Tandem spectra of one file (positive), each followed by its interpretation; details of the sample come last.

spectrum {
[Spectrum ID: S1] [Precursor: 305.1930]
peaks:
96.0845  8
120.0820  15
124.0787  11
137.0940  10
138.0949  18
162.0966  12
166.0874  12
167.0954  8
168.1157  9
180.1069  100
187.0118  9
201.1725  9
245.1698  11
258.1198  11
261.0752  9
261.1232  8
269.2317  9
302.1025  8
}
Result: Unassigned. Retention 280 s.

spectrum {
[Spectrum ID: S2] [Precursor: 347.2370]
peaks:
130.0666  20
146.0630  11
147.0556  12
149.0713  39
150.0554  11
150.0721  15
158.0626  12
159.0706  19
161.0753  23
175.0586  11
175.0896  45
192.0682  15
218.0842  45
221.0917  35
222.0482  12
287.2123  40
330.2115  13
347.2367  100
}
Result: Neutral losses: NH3 to 330.2115. Low-mass fragments fit 130.0666 C9H8N+. Often a marker: 130.0666 (indole methylene); isomers are possible. Retention 426 s.

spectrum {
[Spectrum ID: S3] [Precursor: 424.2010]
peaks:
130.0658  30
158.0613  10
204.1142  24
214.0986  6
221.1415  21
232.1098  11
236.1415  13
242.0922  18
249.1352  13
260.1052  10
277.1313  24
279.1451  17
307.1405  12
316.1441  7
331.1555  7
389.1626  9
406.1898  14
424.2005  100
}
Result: Neutral losses: H2O to 406.1898. Low-mass fragments fit 130.0658 C9H8N+. Often a marker: 130.0658 (indole methylene); isomers are possible. Retention 231 s.

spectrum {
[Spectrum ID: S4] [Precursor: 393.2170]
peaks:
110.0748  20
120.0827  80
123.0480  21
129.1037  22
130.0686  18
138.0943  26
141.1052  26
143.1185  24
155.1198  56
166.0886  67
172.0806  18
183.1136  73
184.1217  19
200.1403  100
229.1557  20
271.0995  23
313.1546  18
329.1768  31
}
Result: Low-mass fragments fit 129.1037 C6H13N2O+. Retention 240 s.

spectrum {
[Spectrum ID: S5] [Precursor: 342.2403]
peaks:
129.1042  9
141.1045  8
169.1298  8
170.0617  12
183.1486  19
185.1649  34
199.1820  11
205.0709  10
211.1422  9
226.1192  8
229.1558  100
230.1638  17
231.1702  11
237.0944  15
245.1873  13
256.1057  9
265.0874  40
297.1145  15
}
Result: Likely formula C17H31N3O4 ([M+H]+, ion C17H32N3O4+). Retention 217 s.
Peaks: m/z 245.1873 C12H25N2O3+ loss of C5H7NO | m/z 231.1702 C11H23N2O3+ | m/z 229.1558 C11H21N2O3+ | m/z 226.1192 C10H16N3O3+ | m/z 199.1820 C11H23N2O+ | m/z 185.1649 C10H21N2O+ | m/z 183.1486 C10H19N2O+ | m/z 170.0617 C11H8NO+
Ranked candidates for C17H31N3O4 [M+H]+: diprotin A, CCC(C)C(N)C(=O)N1CCCC1C(=O)NC(C(=O)O)C(C)CC: 22% | Leu-Pro-Ile, CCC(C)C(NC(=O)C1CCCN1C(=O)C(N)CC(C)C)C(=O)O: 4% | Leu-Pro-Leu, CC(C)CC(N)C(=O)N1CCCC1C(=O)NC(CC(C)C)C(=O)O: 4% | not listed: 70%

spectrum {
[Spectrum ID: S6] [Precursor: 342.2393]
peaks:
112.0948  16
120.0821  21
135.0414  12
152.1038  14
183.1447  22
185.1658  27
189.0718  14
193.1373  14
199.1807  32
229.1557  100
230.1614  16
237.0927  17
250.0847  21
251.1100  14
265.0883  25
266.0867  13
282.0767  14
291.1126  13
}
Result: Likely formula C17H31N3O4 ([M+H]+, ion C17H32N3O4+). Retention 218 s.

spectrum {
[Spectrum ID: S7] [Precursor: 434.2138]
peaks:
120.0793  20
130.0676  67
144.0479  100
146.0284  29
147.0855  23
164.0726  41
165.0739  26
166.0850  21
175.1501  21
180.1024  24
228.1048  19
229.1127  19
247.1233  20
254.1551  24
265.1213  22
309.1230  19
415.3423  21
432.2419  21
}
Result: Not annotated. Retention 365 s.

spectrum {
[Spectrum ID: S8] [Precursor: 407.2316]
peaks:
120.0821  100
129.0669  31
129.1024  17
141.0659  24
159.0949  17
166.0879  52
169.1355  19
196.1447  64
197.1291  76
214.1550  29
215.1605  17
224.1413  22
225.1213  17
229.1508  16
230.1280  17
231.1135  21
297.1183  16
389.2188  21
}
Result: Best ion formula, uncertain: C20H31N4O5+. A better scan would help confirm this. Retention 232 s.
Peaks: m/z 389.2188 C20H29N4O4+ loss of H2O | m/z 297.1183 C12H17N4O5+ | m/z 231.1135 C13H15N2O2+ | m/z 230.1280 C13H16N3O+ | m/z 225.1213 C6H17N4O5+ | m/z 214.1550 C10H20N3O2+ | m/z 197.1291 C10H17N2O2+ | m/z 196.1447 C10H18N3O+ | m/z 166.0879 C9H12NO2+ | m/z 141.0659 C6H9N2O2+ | m/z 129.1024 C6H13N2O+ | m/z 129.0669 C5H9N2O2+ | m/z 120.0821 C8H10N+

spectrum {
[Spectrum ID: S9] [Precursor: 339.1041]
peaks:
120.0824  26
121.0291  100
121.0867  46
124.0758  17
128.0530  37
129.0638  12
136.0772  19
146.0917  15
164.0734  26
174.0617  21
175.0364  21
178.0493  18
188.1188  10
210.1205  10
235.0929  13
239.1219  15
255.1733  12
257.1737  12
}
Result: Low-mass fragments fit 146.0917 C5H12N3O2+, 136.0772 C8H10NO+, 121.0867 C5H13O3+. Often a marker: 136.0772 (tyrosine immonium); isomers are possible. Retention 235 s.

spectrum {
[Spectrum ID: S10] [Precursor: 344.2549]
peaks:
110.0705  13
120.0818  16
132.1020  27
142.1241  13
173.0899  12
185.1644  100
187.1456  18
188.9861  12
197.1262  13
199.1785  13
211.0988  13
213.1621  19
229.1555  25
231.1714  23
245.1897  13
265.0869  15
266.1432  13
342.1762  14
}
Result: Likely formula C17H33N3O4 ([M+H]+, ion C17H34N3O4+). Retention 222 s.
Peaks: m/z 245.1897 C15H23N3+• | m/z 231.1714 C11H23N2O3+ | m/z 229.1555 C11H21N2O3+ | m/z 187.1456 C9H19N2O2+ | m/z 185.1644 C10H21N2O+ | m/z 142.1241 C8H16NO+ | m/z 132.1020 C6H14NO2+ | m/z 120.0818 C8H10N+ | m/z 110.0705 C5H8N3+
Ranked candidates for C17H33N3O4 [M+H]+: Val-Ile-Ile, CCC(C)C(NC(=O)C(NC(=O)C(N)C(C)C)C(C)CC)C(=O)O: 30% | Val-Leu-Ile, CCC(C)C(NC(=O)C(CC(C)C)NC(=O)C(N)C(C)C)C(=O)O: 14% | Val-Ile-Leu, CCC(C)C(NC(=O)C(N)C(C)C)C(=O)NC(CC(C)C)C(=O)O: 3% | not listed: 53%

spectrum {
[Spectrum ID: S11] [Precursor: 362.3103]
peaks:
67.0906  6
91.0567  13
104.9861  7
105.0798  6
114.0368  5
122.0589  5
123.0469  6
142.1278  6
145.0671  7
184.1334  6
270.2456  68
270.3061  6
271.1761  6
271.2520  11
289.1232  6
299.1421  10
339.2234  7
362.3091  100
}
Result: Unknown. Retention 427 s.

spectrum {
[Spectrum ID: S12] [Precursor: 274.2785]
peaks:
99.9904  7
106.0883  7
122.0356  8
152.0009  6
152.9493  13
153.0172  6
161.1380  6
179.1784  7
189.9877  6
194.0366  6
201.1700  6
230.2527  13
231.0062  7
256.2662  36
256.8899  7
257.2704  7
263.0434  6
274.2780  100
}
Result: Not annotated. Retention 420 s.

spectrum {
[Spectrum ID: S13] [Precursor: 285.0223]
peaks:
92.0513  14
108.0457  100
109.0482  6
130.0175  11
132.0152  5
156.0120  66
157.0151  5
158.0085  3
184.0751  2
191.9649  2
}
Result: Likely Sulfachloropyridazine, Nc1ccc(S(=O)(=O)Nc2ccc(Cl)nn2)cc1 (C10H9ClN4O2S, [M+H]+). Likely class: Benzene and substituted derivatives. Retention 215 s.
Peaks: m/z 156.0120 C6H6NO2S+ from *S(=O)(=O)c1ccc(N)cc1 | m/z 130.0175 C4H5ClN3+ from *Nc1ccc(Cl)nn1 | m/z 108.0457 C6H6NO+
Ranked candidates for C10H9ClN4O2S [M+H]+: Sulfachloropyridazine, Nc1ccc(S(=O)(=O)Nc2ccc(Cl)nn2)cc1: 89% | Sulfaclozine, Nc1ccc(S(=O)(=O)Nc2cncc(Cl)n2)cc1: 4% | not listed: 7%

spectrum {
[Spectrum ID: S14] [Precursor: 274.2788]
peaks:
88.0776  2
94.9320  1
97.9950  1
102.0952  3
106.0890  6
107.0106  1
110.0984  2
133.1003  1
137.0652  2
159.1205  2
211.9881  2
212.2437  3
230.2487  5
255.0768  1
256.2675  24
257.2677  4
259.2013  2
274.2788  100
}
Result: Neutral losses: H2O to 256.2675. Retention 421 s.

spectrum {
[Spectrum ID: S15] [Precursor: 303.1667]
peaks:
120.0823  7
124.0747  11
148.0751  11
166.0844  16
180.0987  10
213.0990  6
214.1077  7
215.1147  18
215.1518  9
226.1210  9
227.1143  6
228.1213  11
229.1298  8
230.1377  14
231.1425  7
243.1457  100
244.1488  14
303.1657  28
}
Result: Tentative formulas, best first: C12H23N4O5+ 0.88. Top candidate: [M+H]+ of C12H22N4O5. Assuming C12H23N4O5+: fragments: 243.1457 C10H19N4O3+, 229.1298 C9H17N4O3+, 227.1143 C9H15N4O3+, 215.1518 C9H19N4O2+, 215.1147 C8H15N4O3+, 214.1077 C10H16NO4+, 213.0990 C8H13N4O3+, 180.0987 C5H14N3O4+, 120.0823 C8H10N+. Neutral losses: C2H4O2 to 243.1457. Retention 389 s.

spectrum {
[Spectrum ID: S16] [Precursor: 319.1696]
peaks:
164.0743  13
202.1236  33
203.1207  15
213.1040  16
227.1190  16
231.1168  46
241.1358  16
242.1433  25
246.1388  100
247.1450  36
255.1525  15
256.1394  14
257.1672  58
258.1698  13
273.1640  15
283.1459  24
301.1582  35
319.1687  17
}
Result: Neutral losses: H2O to 301.1582, CH2O2 to 273.1640. Retention 249 s.

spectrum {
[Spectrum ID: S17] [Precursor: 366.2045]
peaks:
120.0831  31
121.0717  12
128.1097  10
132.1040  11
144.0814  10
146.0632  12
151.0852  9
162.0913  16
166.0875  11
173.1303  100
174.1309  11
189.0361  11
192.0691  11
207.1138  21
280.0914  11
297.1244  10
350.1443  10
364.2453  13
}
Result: Best ion formula, uncertain: C18H28N3O5+. A better scan would help confirm this. Some main peaks are unassigned, so the spectrum may be mixed. Retention 240 s.

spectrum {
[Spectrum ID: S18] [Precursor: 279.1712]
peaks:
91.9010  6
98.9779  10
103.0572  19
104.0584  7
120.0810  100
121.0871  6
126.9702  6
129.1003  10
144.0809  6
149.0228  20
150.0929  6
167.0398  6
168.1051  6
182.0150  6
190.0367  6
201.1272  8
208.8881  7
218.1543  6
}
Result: Likely formula C15H22N2O3 ([M+H]+, ion C15H23N2O3+). Likely class: Carboxylic acids and derivatives. Retention 217 s.
Peaks: m/z 218.1543 C14H20NO+ loss of CH3NO2 | m/z 201.1272 C14H17O+ loss of CH6N2O2 | m/z 150.0929 C9H12NO+ | m/z 149.0228 C8H5O3+ | m/z 144.0809 C10H10N+ | m/z 120.0810 C8H10N+

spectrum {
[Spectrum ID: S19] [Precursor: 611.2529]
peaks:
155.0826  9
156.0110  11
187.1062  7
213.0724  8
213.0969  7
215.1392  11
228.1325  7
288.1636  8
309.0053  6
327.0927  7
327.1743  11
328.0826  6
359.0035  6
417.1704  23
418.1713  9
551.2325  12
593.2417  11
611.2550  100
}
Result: Neutral losses: H2O to 593.2417, C2H4O2 to 551.2325. Retention 217 s.

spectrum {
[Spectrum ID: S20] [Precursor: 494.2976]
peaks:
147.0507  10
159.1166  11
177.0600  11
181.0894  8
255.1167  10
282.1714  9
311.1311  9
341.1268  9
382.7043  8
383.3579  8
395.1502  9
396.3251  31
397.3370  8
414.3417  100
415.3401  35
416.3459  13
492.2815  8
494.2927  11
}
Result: Best ion formula, uncertain: C27H44NO5S+. A better scan would help confirm this. Some main peaks are unassigned, so the spectrum may be mixed. Retention 336 s.

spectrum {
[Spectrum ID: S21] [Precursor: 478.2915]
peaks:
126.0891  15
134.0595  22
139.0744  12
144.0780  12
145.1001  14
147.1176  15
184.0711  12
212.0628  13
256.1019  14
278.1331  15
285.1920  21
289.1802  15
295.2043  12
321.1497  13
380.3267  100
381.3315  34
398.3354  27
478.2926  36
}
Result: Neutral losses: SO3 to 398.3354. Low-mass fragments fit 147.1176 C11H15+. Retention 358 s.

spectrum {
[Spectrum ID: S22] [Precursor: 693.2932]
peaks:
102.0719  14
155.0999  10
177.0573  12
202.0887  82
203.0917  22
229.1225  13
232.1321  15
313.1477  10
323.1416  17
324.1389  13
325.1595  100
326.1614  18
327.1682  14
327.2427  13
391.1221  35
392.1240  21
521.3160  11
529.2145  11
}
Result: Best ion formula, uncertain: C39H41N4O8+. Retention 416 s.
Peaks: m/z 529.2145 C34H29N2O4+ | m/z 392.1240 C21H18N3O5+ | m/z 391.1221 C24H15N4O2+ | m/z 327.2427 C21H31N2O+ | m/z 327.1682 C14H23N4O5+ | m/z 229.1225 C15H17O2+ | m/z 177.0573 C13H7N+•
Ranked candidates for C39H40N4O8 [M+H]+: C=CCOc1c(C)c2c(c3c1CC1C4c5c(cc(C)c(OC)c5OCOC)CC(C(C#N)N1C3CN1C(=O)c3ccccc3C1=O)N4C)OCO2: 23% | not listed: 77%

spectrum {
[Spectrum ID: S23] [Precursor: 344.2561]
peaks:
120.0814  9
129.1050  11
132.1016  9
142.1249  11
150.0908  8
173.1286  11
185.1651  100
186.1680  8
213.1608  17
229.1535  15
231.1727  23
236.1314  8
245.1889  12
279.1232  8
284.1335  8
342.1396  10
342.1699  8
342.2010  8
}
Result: Best ion formula, uncertain: C17H34N3O4+. Retention 223 s.
Peaks: m/z 245.1889 C15H23N3+• | m/z 231.1727 C11H23N2O3+ | m/z 213.1608 C11H21N2O2+ | m/z 185.1651 C10H21N2O+ | m/z 173.1286 C8H17N2O2+ | m/z 150.0908 C9H12NO+ | m/z 132.1016 C6H14NO2+ | m/z 120.0814 C8H10N+
Ranked candidates for C17H33N3O4 [M+H]+: Ile-Val-Leu, CCC(C)C(N)C(=O)NC(C(=O)NC(CC(C)C)C(=O)O)C(C)C: 5% | Val-Ile-Ile, CCC(C)C(NC(=O)C(NC(=O)C(N)C(C)C)C(C)CC)C(=O)O: 4% | Val-Ile-Leu, CCC(C)C(NC(=O)C(N)C(C)C)C(=O)NC(CC(C)C)C(=O)O: 4% | not listed: 87%

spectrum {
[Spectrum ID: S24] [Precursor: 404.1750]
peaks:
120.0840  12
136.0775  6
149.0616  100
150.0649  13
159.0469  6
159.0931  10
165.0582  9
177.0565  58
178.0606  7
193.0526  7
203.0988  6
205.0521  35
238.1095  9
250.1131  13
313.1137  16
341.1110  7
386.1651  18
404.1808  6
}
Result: Neutral losses: H2O to 386.1651, C3H9NO2 to 313.1137. Retention 252 s.

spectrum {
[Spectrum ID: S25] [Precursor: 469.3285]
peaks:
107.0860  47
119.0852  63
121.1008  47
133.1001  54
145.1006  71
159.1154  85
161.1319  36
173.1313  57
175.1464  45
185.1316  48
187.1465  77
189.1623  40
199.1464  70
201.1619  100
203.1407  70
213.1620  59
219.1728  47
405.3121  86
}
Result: Best ion formula, uncertain: C30H45O4+. A better scan would help confirm this. Retention 395 s.

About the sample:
Sample origin: Homo sapiens
Mass spectrometer: maXis
Study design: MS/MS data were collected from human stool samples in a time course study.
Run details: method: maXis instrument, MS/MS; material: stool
Title: Human Stool Study from Human Stool
